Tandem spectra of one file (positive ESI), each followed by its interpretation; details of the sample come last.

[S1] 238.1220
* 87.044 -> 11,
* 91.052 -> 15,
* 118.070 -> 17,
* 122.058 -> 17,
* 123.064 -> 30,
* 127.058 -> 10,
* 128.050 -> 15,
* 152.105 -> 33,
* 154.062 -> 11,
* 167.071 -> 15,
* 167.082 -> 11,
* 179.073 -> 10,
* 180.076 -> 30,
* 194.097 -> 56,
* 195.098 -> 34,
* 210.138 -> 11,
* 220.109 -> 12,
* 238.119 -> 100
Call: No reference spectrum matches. Formula: undetermined. Fragments with one fitting formula: 128.050 C9H6N+, 87.044 C4H7O2+. Eluted at 6.4 min.

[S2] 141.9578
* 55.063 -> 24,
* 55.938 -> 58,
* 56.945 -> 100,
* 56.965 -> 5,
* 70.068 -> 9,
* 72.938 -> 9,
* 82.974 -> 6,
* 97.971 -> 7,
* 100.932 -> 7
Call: Reads as inorganic or metal-containing ion. Confidence 0.80. Eluted at 6.2 min.

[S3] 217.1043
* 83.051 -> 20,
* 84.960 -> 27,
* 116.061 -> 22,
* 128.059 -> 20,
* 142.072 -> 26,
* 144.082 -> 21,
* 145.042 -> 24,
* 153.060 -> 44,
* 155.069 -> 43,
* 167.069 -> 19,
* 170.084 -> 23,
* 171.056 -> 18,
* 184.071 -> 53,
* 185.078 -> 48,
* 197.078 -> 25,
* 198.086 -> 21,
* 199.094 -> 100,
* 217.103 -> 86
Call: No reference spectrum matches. Formula candidates: C8H18NaO5+, score 0.30. Neutral losses: H2O to 199.094, CH4O to 185.078, C2H5NO2 to 142.072. Eluted at 6.2 min.

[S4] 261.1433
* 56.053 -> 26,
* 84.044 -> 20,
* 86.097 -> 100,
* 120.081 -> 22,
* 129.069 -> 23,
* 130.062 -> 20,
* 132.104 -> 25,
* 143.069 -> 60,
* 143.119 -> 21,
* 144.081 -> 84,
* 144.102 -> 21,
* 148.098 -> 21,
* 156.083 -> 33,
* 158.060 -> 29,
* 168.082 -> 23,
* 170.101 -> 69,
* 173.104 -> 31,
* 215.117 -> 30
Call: Tentative composition C11H21N2O5+. The call may need more than this one scan. Confidence 0.57. Eluted at 6.3 min.
Annotated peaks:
- 158.060 = C10H8NO+
- 148.098 = C6H14NO3+
- 144.102 = C7H14NO2+
- 144.081 = C10H10N+
- 143.119 = C7H15N2O+
- 143.069 = C7H11O3+
- 129.069 = C10H9+
- 120.081 = C8H10N+
- 86.097 = C5H12N+
- 84.044 = C4H6NO+

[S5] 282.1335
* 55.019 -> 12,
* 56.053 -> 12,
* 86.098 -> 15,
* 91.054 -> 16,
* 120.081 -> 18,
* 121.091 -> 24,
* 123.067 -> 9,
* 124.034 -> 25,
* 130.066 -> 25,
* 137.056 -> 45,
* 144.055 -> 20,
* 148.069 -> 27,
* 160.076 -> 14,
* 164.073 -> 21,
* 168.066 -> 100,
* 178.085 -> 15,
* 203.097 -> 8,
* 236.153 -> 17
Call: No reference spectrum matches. Formula: undetermined. Neutral losses: C6H10O5 to 120.081. Fragments with one fitting formula: 130.066 C9H8N+, 120.081 C8H10N+, 86.098 C5H12N+. Often a marker: 130.066 (indole methylene), 120.081 (phenylalanine immonium), 86.098 (leucine or isoleucine immonium); isomers are possible. Eluted at 6.2 min.

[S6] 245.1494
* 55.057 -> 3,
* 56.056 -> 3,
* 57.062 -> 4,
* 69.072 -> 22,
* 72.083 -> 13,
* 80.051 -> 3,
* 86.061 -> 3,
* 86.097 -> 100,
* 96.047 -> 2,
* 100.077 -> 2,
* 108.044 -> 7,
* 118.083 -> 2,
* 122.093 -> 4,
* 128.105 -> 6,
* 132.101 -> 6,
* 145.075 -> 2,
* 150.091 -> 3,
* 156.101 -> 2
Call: Ion C11H21N2O4+, likely [M+H]+ of C11H20N2O4; structure open. Class: Carboxylic acids and derivatives. A better scan would help confirm this. Confidence 0.73. Eluted at 6.2 min.
Annotated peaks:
- 132.101 = C6H14NO2+
- 108.044 = C6H6NO+
- 86.097 = C5H12N+
Chance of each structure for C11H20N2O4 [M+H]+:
- 0.07 CC(C)CC(N)C(=O)N1CC(O)CC1C(=O)O
- 0.05 isoleucyl-hydroxyproline, CCC(C)C(N)C(=O)N1CC(O)CC1C(=O)O
- 0.88 something else

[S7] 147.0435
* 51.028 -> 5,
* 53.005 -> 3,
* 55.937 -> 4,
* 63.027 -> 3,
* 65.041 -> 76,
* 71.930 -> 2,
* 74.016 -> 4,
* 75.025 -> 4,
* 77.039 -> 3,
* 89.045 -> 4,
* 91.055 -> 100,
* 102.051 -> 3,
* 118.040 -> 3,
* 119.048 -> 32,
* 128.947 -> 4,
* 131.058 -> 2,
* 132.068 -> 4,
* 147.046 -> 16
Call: The ion is C9H7O2+. Possibly formed in the source. Eluted at 6.4 min.

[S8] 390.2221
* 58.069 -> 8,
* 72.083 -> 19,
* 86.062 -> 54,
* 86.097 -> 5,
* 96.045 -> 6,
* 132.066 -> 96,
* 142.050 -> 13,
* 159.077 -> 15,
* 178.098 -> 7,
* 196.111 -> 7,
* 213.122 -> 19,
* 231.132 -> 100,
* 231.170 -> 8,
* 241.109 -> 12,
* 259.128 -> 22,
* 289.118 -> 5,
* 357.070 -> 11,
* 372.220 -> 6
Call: Ion C17H32N3O7+, likely [M+H]+ of C17H31N3O7; structure open. Eluted at 6.3 min.

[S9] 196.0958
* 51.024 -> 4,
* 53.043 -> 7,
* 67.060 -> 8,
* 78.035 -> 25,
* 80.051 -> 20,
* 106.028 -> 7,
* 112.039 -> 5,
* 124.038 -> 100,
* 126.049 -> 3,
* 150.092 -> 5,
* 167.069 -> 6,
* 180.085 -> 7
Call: The ion is C10H14NO3+. This ion alone may not settle the call. Some main peaks are unassigned, so the spectrum may be mixed. Eluted at 6.3 min.

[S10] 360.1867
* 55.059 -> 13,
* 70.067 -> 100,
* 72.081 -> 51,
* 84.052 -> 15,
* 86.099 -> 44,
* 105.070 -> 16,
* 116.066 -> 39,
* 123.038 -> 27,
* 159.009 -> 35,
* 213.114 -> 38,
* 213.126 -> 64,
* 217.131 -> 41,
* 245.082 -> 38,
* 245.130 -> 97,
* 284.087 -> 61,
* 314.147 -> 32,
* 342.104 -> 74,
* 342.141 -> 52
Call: Ion C17H27N3NaO4+, likely [M+Na]+ of C17H27N3O4; structure open. This ion alone may not settle the call. Confidence 0.91. Eluted at 6.2 min.
Annotated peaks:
- 314.147 = C15H21N3NaO3+ loss of C2H6O
- 245.130 = C14H17N2O2+
- 217.131 = C11H18N2NaO+
- 213.126 = C13H18NaO+
- 213.114 = C11H17O4+
- 105.070 = C8H9+
- 72.081 = C4H10N+

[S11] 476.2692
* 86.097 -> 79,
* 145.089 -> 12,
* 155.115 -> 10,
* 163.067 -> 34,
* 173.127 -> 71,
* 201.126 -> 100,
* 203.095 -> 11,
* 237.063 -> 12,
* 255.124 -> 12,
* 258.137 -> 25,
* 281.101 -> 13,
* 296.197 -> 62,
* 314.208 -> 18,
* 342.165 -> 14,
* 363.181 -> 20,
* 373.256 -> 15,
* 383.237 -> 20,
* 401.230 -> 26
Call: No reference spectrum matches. Formula: undetermined. Fragments with one fitting formula: 86.097 C5H12N+. Often a marker: 86.097 (leucine or isoleucine immonium); isomers are possible. Eluted at 6.2 min.

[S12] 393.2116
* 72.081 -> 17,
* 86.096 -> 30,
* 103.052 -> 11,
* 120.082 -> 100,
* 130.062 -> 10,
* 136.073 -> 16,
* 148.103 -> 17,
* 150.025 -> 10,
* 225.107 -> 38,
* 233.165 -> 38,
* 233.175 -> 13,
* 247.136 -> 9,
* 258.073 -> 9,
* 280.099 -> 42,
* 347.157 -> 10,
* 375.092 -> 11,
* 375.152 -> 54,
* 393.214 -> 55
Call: Tentative composition C19H29N4O5+. Eluted at 6.2 min.

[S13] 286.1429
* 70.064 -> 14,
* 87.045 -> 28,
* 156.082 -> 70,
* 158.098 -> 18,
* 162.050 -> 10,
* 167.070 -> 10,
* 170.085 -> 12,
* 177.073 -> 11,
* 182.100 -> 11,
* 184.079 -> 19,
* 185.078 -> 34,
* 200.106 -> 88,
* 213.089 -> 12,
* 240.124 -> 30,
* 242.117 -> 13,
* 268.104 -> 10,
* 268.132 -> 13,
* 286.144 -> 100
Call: Ion C17H20NO3+, likely [M+H]+ of C17H19NO3; structure open. Confidence 0.81. Eluted at 6.5 min.
Annotated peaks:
- 286.144 = C17H20NO3+ (precursor)
- 268.132 = C17H18NO2+ loss of H2O
- 242.117 = C15H16NO2+ loss of C2H4O
- 200.106 = C13H14NO+ loss of C4H6O2
- 167.070 = C9H11O3+
- 156.082 = C11H10N+
- 70.064 = C4H8N+

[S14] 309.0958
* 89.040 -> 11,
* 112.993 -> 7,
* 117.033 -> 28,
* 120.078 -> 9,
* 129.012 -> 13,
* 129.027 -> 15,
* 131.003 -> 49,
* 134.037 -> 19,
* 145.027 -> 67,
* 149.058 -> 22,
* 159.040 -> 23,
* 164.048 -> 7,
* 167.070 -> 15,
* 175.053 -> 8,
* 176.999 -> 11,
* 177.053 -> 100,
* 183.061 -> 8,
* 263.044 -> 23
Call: Tentative composition C15H17O7+. Possibly formed in the source. Some main peaks are unassigned, so the spectrum may be mixed. Eluted at 6.3 min.

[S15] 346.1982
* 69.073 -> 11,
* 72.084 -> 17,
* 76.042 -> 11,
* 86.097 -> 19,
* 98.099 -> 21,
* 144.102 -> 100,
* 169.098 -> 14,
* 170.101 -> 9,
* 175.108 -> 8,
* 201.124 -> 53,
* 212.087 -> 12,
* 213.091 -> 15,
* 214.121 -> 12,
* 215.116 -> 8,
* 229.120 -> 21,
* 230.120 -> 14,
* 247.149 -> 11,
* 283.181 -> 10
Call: Tentative composition C20H28NO4+. A better scan would help confirm this. Some main peaks are unassigned, so the spectrum may be mixed. Eluted at 6.4 min.

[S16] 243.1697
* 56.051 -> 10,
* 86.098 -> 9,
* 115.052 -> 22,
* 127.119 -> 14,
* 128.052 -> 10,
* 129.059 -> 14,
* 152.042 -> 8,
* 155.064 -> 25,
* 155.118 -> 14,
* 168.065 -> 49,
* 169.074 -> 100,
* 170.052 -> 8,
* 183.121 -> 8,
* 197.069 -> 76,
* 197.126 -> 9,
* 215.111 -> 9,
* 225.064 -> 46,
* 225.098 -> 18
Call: The ion is C12H23N2O3+. This ion alone may not settle the call. Some main peaks are unassigned, so the spectrum may be mixed. Eluted at 6.2 min.

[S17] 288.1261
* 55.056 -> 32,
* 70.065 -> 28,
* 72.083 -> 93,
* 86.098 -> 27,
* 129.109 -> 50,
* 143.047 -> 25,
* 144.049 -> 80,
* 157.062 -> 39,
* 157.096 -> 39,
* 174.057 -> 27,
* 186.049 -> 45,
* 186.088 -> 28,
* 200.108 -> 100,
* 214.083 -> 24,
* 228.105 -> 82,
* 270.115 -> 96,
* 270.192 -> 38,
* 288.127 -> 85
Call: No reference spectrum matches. Formula: undetermined. Neutral losses: C2H4O2 to 228.105. Fragments with one fitting formula: 70.065 C4H8N+. Often a marker: 70.065 (proline immonium); isomers are possible. Eluted at 6.5 min.

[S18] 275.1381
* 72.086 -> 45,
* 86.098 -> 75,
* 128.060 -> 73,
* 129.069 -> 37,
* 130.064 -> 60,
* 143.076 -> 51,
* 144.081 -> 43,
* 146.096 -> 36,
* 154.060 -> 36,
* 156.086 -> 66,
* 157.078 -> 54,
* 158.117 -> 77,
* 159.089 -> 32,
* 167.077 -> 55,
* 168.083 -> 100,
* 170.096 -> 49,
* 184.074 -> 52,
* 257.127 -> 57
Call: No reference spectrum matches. Formula: undetermined. Neutral losses: C5H7NO3 to 146.096. Fragments with one fitting formula: 146.096 C10H12N+, 144.081 C10H10N+. Eluted at 6.2 min.

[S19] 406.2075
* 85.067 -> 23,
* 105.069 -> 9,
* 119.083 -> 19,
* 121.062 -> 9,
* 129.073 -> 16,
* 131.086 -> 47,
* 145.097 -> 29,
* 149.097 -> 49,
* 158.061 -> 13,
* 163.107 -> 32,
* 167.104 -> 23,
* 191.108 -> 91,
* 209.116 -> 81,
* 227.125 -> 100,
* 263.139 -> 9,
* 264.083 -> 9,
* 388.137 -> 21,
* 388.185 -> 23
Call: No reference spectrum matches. Formula: undetermined. Fragments with one fitting formula: 149.097 C10H13O+, 145.097 C6H13N2O2+, 131.086 C10H11+. Eluted at 6.4 min.

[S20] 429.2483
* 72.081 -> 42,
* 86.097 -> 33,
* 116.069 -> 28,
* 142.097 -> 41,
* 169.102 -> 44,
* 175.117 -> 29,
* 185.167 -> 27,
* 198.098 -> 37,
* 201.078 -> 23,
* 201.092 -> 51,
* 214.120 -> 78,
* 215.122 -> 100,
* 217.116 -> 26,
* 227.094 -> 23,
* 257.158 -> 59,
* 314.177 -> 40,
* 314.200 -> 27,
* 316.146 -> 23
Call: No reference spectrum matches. Formula: undetermined. Fragments with one fitting formula: 169.102 C13H13+, 86.097 C5H12N+, 72.081 C4H10N+. Often a marker: 86.097 (leucine or isoleucine immonium); isomers are possible. Eluted at 6.3 min.

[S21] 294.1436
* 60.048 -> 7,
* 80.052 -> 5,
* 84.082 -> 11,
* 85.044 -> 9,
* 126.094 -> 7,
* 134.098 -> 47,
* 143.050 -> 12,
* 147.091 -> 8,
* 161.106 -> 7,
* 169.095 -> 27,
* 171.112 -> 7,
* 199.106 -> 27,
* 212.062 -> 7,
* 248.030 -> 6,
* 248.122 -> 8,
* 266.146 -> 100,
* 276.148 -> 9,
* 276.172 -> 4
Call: Tentative composition C14H20N3O4+. The call may need more than this one scan. Eluted at 6.2 min.

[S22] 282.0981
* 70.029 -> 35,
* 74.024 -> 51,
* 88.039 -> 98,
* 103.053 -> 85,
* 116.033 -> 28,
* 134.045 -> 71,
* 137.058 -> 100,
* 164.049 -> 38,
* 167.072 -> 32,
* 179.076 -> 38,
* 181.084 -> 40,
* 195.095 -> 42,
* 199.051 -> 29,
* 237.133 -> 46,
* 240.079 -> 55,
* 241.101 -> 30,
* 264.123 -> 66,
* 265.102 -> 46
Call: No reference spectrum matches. Formula: undetermined. Fragments with one fitting formula: 116.033 C4H6NO3+, 88.039 C3H6NO2+, 74.024 C2H4NO2+, 70.029 C3H4NO+. Eluted at 6.5 min.

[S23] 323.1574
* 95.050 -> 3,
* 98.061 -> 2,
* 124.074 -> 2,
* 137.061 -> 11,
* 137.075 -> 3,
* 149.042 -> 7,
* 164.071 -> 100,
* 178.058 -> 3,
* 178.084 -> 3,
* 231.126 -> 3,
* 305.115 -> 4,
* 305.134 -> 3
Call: Tentative composition C16H23N2O5+. A better scan would help confirm this. Confidence 0.60. Eluted at 6.2 min.
Annotated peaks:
- 164.071 = C9H10NO2+

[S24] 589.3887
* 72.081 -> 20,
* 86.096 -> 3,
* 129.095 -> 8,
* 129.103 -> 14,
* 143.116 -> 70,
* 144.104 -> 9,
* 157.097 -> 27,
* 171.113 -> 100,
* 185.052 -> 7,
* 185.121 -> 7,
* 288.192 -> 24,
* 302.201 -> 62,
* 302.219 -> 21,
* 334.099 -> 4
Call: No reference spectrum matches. Formula: undetermined. Fragments with one fitting formula: 129.103 C6H13N2O+, 72.081 C4H10N+. Eluted at 6.4 min.

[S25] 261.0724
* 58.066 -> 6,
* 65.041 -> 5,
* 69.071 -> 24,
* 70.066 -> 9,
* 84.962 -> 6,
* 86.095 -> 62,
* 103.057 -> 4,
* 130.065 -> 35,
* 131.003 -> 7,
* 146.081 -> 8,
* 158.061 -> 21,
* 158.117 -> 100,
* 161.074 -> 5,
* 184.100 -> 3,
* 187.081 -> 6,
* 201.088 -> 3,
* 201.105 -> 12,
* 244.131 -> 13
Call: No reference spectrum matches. Formula candidates: C10H17N2O2S2+, score 0.26. Fragments with one fitting formula: 146.081 C6H12NO3+, 86.095 C5H12N+, 70.066 C4H8N+, 69.071 C5H9+, 58.066 C3H8N+. Often a marker: 86.095 (leucine or isoleucine immonium); isomers are possible. Eluted at 6.5 min.

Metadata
Source given for the study: vinegar
Acquired on: Agilent 5977B,  TripleTOF5600
Material: commercial vinegar
Project: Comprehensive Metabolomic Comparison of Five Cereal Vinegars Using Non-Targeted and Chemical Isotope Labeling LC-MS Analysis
Keywords: GC-MS, LC-MS
